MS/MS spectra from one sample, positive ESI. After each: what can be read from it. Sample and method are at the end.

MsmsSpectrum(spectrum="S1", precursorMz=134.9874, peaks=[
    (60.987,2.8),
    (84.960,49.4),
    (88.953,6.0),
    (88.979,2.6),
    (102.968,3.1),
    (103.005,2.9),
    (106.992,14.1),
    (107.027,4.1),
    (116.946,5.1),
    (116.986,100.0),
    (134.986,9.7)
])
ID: Likely inorganic or metal-containing ion. Estimated probability 0.80. tR 23.2 min.

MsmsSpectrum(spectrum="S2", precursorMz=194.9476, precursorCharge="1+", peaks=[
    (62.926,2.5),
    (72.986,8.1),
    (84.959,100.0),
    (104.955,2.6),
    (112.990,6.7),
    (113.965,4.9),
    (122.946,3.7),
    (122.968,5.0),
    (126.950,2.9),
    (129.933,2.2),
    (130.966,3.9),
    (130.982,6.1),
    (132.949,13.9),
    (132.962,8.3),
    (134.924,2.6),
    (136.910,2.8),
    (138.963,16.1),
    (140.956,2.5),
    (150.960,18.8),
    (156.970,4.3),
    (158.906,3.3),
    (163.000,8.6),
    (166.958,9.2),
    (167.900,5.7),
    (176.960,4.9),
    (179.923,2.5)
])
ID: Likely inorganic or metal-containing ion. Estimated probability 0.80. tR 23.2 min.

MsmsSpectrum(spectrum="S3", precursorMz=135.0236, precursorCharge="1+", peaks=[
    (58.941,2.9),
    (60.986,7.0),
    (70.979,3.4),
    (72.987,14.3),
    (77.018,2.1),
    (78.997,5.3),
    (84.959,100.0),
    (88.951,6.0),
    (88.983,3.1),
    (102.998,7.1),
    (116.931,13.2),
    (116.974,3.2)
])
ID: Likely inorganic or metal-containing ion. Estimated probability 0.80. tR 23.3 min.

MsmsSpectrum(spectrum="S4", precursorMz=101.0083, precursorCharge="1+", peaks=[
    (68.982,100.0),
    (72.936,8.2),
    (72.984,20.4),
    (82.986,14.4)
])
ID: Likely inorganic or metal-containing ion. Estimated probability 0.80. tR 23.3 min.

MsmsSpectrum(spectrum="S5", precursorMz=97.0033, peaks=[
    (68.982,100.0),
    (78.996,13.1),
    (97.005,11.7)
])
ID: Ion formula probably CH6O3P+. Some main peaks are unassigned, so the spectrum may be mixed. tR 23.3 min.

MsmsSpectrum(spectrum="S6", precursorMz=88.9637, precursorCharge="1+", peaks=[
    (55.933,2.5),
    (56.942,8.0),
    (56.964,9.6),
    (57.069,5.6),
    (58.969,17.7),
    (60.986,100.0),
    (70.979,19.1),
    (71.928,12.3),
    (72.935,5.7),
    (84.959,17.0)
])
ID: Likely inorganic or metal-containing ion. Estimated probability 0.80. tR 23.4 min.

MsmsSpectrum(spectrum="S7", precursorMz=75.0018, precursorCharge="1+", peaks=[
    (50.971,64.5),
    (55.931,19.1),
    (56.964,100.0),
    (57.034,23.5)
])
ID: Likely inorganic or metal-containing ion. Estimated probability 0.80. tR 23.5 min.

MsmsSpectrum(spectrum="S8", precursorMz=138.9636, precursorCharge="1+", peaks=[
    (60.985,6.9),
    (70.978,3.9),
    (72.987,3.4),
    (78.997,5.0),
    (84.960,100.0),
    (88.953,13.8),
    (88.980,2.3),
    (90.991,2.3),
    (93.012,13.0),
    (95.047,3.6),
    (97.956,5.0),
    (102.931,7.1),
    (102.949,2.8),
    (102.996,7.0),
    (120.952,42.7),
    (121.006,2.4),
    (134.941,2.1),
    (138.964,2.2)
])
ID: Likely inorganic or metal-containing ion. Estimated probability 0.80. tR 23.6 min.

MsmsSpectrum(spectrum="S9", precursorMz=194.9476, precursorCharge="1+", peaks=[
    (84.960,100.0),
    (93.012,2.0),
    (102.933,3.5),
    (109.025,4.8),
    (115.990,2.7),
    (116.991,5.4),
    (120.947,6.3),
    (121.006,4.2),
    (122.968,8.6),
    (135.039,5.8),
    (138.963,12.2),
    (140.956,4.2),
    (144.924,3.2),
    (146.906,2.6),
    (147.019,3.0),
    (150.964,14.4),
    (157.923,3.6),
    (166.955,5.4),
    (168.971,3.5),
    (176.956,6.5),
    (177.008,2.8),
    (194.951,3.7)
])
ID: Likely inorganic or metal-containing ion. Estimated probability 0.80. tR 23.7 min.

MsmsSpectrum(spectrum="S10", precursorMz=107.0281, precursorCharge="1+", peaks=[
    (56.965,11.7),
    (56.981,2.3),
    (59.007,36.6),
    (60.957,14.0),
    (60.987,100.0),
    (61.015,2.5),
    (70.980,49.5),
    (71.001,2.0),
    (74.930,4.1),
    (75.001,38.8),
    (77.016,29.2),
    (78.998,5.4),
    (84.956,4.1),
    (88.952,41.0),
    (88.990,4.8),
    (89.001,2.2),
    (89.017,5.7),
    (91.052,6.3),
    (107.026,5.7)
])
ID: Losses from the precursor: CH4O to 75.001, C2H6O to 60.987. tR 23.7 min.

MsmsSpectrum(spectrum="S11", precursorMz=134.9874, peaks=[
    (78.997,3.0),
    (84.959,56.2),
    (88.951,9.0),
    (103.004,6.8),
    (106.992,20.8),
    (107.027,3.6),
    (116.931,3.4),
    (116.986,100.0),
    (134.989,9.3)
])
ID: Likely inorganic or metal-containing ion. Estimated probability 0.80. tR 23.7 min.

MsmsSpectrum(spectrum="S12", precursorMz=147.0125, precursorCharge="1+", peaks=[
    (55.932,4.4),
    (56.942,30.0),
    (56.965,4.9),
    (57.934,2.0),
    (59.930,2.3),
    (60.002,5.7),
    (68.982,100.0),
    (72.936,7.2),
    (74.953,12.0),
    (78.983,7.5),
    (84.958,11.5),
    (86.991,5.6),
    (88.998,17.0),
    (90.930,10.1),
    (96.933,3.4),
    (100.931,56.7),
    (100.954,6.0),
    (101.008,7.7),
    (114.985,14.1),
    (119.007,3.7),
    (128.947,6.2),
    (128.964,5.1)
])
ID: Likely inorganic or metal-containing ion. Estimated probability 0.80. tR 23.7 min.

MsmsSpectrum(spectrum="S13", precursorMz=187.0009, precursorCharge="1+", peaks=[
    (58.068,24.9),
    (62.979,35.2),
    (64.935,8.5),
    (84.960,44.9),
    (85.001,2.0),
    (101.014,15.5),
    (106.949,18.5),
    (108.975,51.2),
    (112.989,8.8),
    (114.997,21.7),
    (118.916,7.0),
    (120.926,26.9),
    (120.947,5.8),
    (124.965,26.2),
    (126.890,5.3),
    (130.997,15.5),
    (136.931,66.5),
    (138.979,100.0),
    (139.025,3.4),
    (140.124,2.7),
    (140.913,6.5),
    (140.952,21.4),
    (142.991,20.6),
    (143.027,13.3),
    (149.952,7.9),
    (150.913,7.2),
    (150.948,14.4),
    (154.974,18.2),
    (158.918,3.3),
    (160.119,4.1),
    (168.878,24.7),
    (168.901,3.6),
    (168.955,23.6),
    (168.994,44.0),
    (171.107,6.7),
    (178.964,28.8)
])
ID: Ion formula probably C3H8O7P+. Some main peaks are unassigned, so the spectrum may be mixed. tR 23.8 min.

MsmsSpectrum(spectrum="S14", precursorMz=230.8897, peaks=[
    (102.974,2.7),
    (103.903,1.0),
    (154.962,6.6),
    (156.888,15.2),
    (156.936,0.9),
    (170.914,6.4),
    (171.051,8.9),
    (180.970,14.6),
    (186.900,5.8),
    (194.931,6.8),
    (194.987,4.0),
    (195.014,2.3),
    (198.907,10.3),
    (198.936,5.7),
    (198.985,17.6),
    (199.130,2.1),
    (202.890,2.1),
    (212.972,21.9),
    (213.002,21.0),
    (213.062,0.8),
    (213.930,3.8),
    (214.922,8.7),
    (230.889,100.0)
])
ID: Losses from the precursor: CO2 to 186.900, C2H2O3 to 156.888. tR 24.0 min.

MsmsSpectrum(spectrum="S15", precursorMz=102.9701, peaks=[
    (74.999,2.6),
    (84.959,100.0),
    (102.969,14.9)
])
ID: Likely inorganic or metal-containing ion. Estimated probability 0.80. tR 24.0 min.

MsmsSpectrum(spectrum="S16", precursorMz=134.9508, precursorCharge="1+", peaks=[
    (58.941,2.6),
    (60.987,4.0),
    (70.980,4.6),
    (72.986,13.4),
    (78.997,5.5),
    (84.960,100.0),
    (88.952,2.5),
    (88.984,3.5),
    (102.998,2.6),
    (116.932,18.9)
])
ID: Likely inorganic or metal-containing ion. Estimated probability 0.80. tR 24.0 min.

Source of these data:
MS platform: 6545 Q-TOF LC/MS
Run type: blank
Data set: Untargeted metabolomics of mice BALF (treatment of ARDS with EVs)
